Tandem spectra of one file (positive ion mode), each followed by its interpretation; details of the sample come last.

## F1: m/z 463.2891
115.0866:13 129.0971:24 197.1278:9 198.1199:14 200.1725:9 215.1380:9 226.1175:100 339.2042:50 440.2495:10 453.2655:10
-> By mass alone: 115.0866 C5H11N2O+. No formula scored well. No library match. RT 4.1 min.

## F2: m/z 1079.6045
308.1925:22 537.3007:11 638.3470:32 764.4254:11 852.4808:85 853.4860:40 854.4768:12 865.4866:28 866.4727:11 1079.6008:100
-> C49H83N12O15+; most likely C49H82N12O15 as [M+H]+. No structure assigned. Likely class: Polypeptides. This scan alone may not settle the call. RT 4.1 min.
Structure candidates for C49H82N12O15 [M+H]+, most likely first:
  28% CCC(C)C(NC(=O)C(N)CC(N)=O)C(=O)N1CCCC1C(=O)N1CCCC1C(=O)NC(CC(C)C)C(=O)NC(C(=O)NC(CCC(N)=O)C(=O)NC(C(=O)N1CCCC1C(=O)NC(C(=O)O)C(C)C)C(C)O)C(C)O
  72% other

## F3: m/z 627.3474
155.0811:28[C7H11N2O2+] 217.1342:24[C13H17N2O+] 229.1555:100 230.1576:15 245.1314:19[C19H17+] 286.1796:43[C18H24NO2+] 337.2285:7[C15H33N2O6+] 383.2311:85[C23H31N2O3+] 384.2337:22 530.3032:9
-> Tentatively Isoleucine, L-prolyl-phenylalanyl-prolylglycyl-prolyl-, CCC(C)C(NC(=O)C1CCCN1C(=O)CNC(=O)C1CCCN1C(=O)C(Cc1ccccc1)NC(=O)C1CCCN1)C(=O)O or a related isomer (C32H46N6O7, [M+H]+). RT 4.2 min.
Structure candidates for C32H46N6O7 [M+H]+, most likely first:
  64% Isoleucine, L-prolyl-phenylalanyl-prolylglycyl-prolyl-, CCC(C)C(NC(=O)C1CCCN1C(=O)CNC(=O)C1CCCN1C(=O)C(Cc1ccccc1)NC(=O)C1CCCN1)C(=O)O
  36% other

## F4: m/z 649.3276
120.0785:16[C6H11NNa+] 235.1157:14 266.1250:15 296.1586:17 326.2010:20 331.1555:19 363.1701:17 428.2118:37 536.2369:31 649.3319:100[C32H46N6NaO7+ precursor]
-> Ion formula probably C32H46N6NaO7+. This ion alone may not settle the call. RT 4.3 min.

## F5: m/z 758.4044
199.1064:9[C9H15N2O3+] 217.1319:17[C13H17N2O+] 227.1014:28 245.1250:13 268.1637:12[C13H22N3O3+] 344.1796:100 345.1839:17 588.2955:32 589.3012:12 758.3997:10[C37H56N7O10+ precursor]
-> C37H56N7O10+; most likely C37H55N7O10 as [M+H]+. No structure assigned. RT 4.3 min.
Structure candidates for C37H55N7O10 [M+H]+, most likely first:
  22% CC(NC(=O)C(N)C(C)C)C(=O)N1CCCC1C(=O)NC(Cc1ccccc1)C(=O)N1CCCC1C(=O)NC(CCC(=O)O)C(=O)NC(C(=O)O)C(C)C (in silico)
  78% other

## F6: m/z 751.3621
197.1267:28[C10H17N2O2+] 209.0916:27[C10H13N2O3+] 233.1282:31[C13H17N2O2+] 261.1212:48[C14H17N2O3+] 263.1384:76[C14H19N2O3+] 326.1684:61[C15H24N3O5+] 360.1874:28 489.2326:100 490.2437:26 751.3640:88[C38H51N6O10+ precursor]
-> [M+H]+ of C38H50N6O10; probably CC(C)C(NC(=O)C1CCCN1C(=O)C(N)Cc1ccc(O)cc1)C(=O)NC(CCC(=O)O)C(=O)N1CCCC1C(=O)NC(Cc1ccccc1)C(=O)O or a near isomer. Likely class: Carboxylic acids and derivatives. RT 4.3 min.
Structure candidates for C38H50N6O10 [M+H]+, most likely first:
  76% CC(C)C(NC(=O)C1CCCN1C(=O)C(N)Cc1ccc(O)cc1)C(=O)NC(CCC(=O)O)C(=O)N1CCCC1C(=O)NC(Cc1ccccc1)C(=O)O
  24% other

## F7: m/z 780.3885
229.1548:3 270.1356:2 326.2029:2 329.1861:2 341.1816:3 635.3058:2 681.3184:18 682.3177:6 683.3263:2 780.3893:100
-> C37H55N7NaO10+; most likely C37H55N7O10 as [M+Na]+. No structure assigned. This ion alone may not settle the call. RT 4.4 min.

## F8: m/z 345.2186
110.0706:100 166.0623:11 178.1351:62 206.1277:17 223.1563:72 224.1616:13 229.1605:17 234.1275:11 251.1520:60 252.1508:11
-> Reads as magnesium adduct ion (MgC13H34N2O5Na+). RT 4.4 min.

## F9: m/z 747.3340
147.1108:12 217.1324:5[C13H17N2O+] 226.1541:12[C11H20N3O2+] 232.0677:6 244.1651:100[C11H22N3O3+] 245.1308:5 245.1656:11 329.1172:6 357.1097:37 358.1165:9
-> Ion formula probably C30H51N8O12S+. The call may need more than this one scan. RT 4.4 min.

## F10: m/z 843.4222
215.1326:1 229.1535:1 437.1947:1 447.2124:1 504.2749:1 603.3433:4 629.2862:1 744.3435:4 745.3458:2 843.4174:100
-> C38H60N8NaO12+; most likely C38H60N8O12 as [M+Na]+. No structure assigned. This ion alone may not settle the call. RT 4.5 min.

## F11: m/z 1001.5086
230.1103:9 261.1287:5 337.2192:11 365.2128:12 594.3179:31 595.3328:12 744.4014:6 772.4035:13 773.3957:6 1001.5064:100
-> Tentatively CCC(C)C(NC(=O)C1CCCN1C(=O)CNC(=O)C1CCCN1C(=O)C(Cc1ccccc1)NC(=O)C1CCCN1C(=O)C(N)Cc1ccc(O)cc1)C(=O)N1CCCC1C(=O)NC(CC(N)=O)C(=O)O or a related isomer (C50H68N10O12, [M+H]+). RT 4.5 min.
Structure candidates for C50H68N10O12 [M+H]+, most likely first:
  25% CCC(C)C(NC(=O)C1CCCN1C(=O)CNC(=O)C1CCCN1C(=O)C(Cc1ccccc1)NC(=O)C1CCCN1C(=O)C(N)Cc1ccc(O)cc1)C(=O)N1CCCC1C(=O)NC(CC(N)=O)C(=O)O
  75% other

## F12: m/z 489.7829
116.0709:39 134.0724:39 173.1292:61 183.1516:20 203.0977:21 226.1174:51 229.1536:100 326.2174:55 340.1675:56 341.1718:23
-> By mass alone: 116.0709 C5H10NO2+. No formula scored well. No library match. RT 4.5 min.

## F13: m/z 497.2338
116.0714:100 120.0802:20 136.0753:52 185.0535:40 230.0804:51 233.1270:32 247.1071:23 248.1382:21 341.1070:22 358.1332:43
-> By mass alone: 120.0802 C8H10N+. No formula scored well. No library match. RT 4.5 min.

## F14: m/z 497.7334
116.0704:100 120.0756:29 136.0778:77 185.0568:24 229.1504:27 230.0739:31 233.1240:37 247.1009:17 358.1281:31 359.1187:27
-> By mass alone: 116.0704 C5H10NO2+. No formula scored well. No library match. RT 4.6 min.

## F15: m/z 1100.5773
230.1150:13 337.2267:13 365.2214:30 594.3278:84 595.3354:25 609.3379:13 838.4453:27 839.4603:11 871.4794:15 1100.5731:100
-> Composition C55H78N11O13+; not identified further. RT 4.7 min.

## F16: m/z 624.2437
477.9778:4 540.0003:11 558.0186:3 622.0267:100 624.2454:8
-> Composition C29H39N5NaO7S+; not identified further. This ion alone may not settle the call. Much of the strong signal is not assigned to this ion. RT 4.8 min.

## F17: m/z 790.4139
155.0760:13 217.1311:12 229.1490:54 233.1262:26[C13H17N2O2+] 261.1248:24[C19H17O+] 286.1727:26 383.2261:97 384.2321:31 530.2898:14 790.4036:100[C41H56N7O9+ precursor]
-> Tentatively CCC(C)C(NC(=O)C1CCCN1C(=O)CNC(=O)C1CCCN1C(=O)C(Cc1ccccc1)NC(=O)C1CCCN1C(=O)C(N)Cc1ccc(O)cc1)C(=O)O or a related isomer (C41H55N7O9, [M+H]+). RT 4.8 min.
Structure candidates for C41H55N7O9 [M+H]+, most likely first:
  67% CCC(C)C(NC(=O)C1CCCN1C(=O)CNC(=O)C1CCCN1C(=O)C(Cc1ccccc1)NC(=O)C1CCCN1C(=O)C(N)Cc1ccc(O)cc1)C(=O)O
  33% other

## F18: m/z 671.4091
195.1094:6 199.1489:6 217.1326:10[C13H17N2O+] 245.1257:9 342.1856:8[C24H24NO+] 360.1871:6 376.2226:14 473.2711:100 474.2744:26 475.2838:8
-> Tentatively CC(C)CC(NC(=O)C(Cc1ccccc1)NC(=O)C1CCCN1C(=O)C1CCCN1C(=O)C(NC(=O)C(N)C(C)C)C(C)C)C(=O)O or a related isomer (C35H54N6O7, [M+H]+). RT 4.9 min.
Structure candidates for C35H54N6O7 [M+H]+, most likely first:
  55% CC(C)CC(NC(=O)C(Cc1ccccc1)NC(=O)C1CCCN1C(=O)C1CCCN1C(=O)C(NC(=O)C(N)C(C)C)C(C)C)C(=O)O
  5% CCC(C)C(NC(=O)C(Cc1ccccc1)NC(=O)C1CCCN1C(=O)C1CCCN1C(=O)C(NC(=O)C(N)C(C)C)C(C)C)C(=O)O (in silico)
  40% other

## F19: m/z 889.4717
217.1343:12 229.1548:34[C11H21N2O3+] 245.1311:9 263.1364:12 286.1771:14 383.2318:100 384.2370:20 627.3511:38 628.3562:15 889.4794:32[C46H65N8O10+ precursor]
-> Tentatively CCC(C)C(NC(=O)C1CCCN1C(=O)CNC(=O)C1CCCN1C(=O)C(Cc1ccccc1)NC(=O)C1CCCN1C(=O)C(Cc1ccc(O)cc1)NC(=O)C(N)C(C)C)C(=O)O or a related isomer (C46H64N8O10, [M+H]+). Likely class: Carboxylic acids and derivatives. RT 4.9 min.
Structure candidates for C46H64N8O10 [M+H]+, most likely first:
  38% CCC(C)C(NC(=O)C1CCCN1C(=O)CNC(=O)C1CCCN1C(=O)C(Cc1ccccc1)NC(=O)C1CCCN1C(=O)C(Cc1ccc(O)cc1)NC(=O)C(N)C(C)C)C(=O)O
  62% other

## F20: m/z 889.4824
217.1376:10[C7H17N6O2+] 229.1607:30 245.1317:13 263.1479:9 286.1817:14[C7H24N7O5+] 383.2403:100 384.2419:21 627.3654:37 628.3713:11 889.4746:27[C46H65N8O10+ precursor]
-> Tentatively CCC(C)C(NC(=O)C1CCCN1C(=O)CNC(=O)C1CCCN1C(=O)C(Cc1ccccc1)NC(=O)C1CCCN1C(=O)C(Cc1ccc(O)cc1)NC(=O)C(N)C(C)C)C(=O)O or a related isomer (C46H64N8O10, [M+H]+). This scan alone may not settle the call. RT 4.9 min.
Structure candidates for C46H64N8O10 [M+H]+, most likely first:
  34% CCC(C)C(NC(=O)C1CCCN1C(=O)CNC(=O)C1CCCN1C(=O)C(Cc1ccccc1)NC(=O)C1CCCN1C(=O)C(Cc1ccc(O)cc1)NC(=O)C(N)C(C)C)C(=O)O
  66% other

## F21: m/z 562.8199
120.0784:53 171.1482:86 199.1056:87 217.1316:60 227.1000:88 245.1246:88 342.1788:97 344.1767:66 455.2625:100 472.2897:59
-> No formula scored well. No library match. RT 5.0 min.

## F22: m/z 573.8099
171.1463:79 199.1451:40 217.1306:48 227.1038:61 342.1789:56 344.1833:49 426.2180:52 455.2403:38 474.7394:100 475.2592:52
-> No formula scored well. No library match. RT 5.0 min.

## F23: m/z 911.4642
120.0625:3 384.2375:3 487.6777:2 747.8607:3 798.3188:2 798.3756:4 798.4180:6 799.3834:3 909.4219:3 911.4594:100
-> Ion formula probably C46H64N8NaO10+. This ion alone may not settle the call. RT 5.0 min.

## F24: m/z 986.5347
245.1254:20 263.1405:26[C19H19O+] 337.2215:28 360.1918:22 365.2215:62 480.2803:100 481.2911:36 724.3903:25 725.4017:21 986.5337:86[C51H72N9O11+ precursor]
-> Ion formula probably C51H72N9O11+. RT 5.1 min.
Structure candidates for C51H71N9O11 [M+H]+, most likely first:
  15% CCC(C)C(NC(=O)C1CCCN1C(=O)CNC(=O)C1CCCN1C(=O)C(Cc1ccccc1)NC(=O)C1CCCN1C(=O)C(Cc1ccc(O)cc1)NC(=O)C(N)C(C)C)C(=O)N1CCCC1C(=O)O
  85% other

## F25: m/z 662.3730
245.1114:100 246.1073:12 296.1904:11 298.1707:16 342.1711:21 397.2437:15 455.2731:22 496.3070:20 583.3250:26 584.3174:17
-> No formula scored well. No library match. RT 5.1 min.

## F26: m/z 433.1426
171.0418:72 172.0436:13 181.0595:14[C8H9N2O3+] 199.0730:100 200.0709:13[C12H10NO2+]
-> Tentatively CCOc1ccc2ccccc2c1C(=O)NC(C(=O)O)C1NC(C(=O)O)C(C)(C)S1 (C21H24N2O6S, [M+H]+). RT 5.2 min.
Structure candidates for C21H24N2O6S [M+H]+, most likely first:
  67% CCOc1ccc2ccccc2c1C(=O)NC(C(=O)O)C1NC(C(=O)O)C(C)(C)S1
  33% other

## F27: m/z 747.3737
136.0762:6[C8H10NO+] 233.1233:100[C8H17N4O4+] 234.1262:16 261.1250:38[C19H17O+] 262.1228:8[C18H16NO+] 279.1256:8 372.1872:7 376.1738:23 469.2267:10 604.2955:8
-> C39H51N6O9+; most likely C39H50N6O9 as [M+H]+. No structure assigned. This scan alone may not settle the call. RT 5.3 min.
Structure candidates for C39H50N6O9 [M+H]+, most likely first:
  14% CC(C)CC(NC(=O)C(Cc1ccccc1)NC(=O)C1CCC(=O)N1)C(=O)N1CCCC1C(=O)NC(Cc1ccc(O)cc1)C(=O)N1CCCC1C(=O)O (in silico)
  86% other

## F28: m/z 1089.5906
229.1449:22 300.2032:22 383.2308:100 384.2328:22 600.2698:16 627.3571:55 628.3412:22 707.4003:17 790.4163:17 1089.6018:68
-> Ion formula probably C55H81N10O13+. This scan alone may not settle the call. RT 5.3 min.
Structure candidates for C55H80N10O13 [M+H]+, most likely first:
  11% CCC(C)C(NC(=O)C1CCCN1C(=O)CNC(=O)C1CCCN1C(=O)C(Cc1ccccc1)NC(=O)C1CCCN1C(=O)C(Cc1ccc(O)cc1)NC(=O)C(NC(=O)C(CC(C)C)NC(=O)C(N)CO)C(C)C)C(=O)O
  89% other

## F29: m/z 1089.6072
261.1194:25 300.2010:22[C13H26N5O3+] 376.1850:23 383.2291:100 384.2486:22 454.1923:22 600.2715:18 627.3483:81 628.3512:18 790.4084:22
-> C55H81N10O13+; most likely C55H80N10O13 as [M+H]+. No structure assigned. This scan alone may not settle the call. RT 5.4 min.

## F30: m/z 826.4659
197.1257:27 199.1087:32 227.1052:49[C15H15O2+] 230.1167:30[C14H16NO2+] 296.2026:35 342.1889:25 344.1826:100 583.3349:62 707.4387:32 725.4257:36
-> Ion formula probably C42H64N7O10+. This scan alone may not settle the call. RT 5.4 min.

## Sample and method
Source: Staphylococcus aureus
MS platform: impact
Medium: RPMI + 10% LB
Strain: D712
Time: 1.50 h
Method: positive polarity, MS2
Title: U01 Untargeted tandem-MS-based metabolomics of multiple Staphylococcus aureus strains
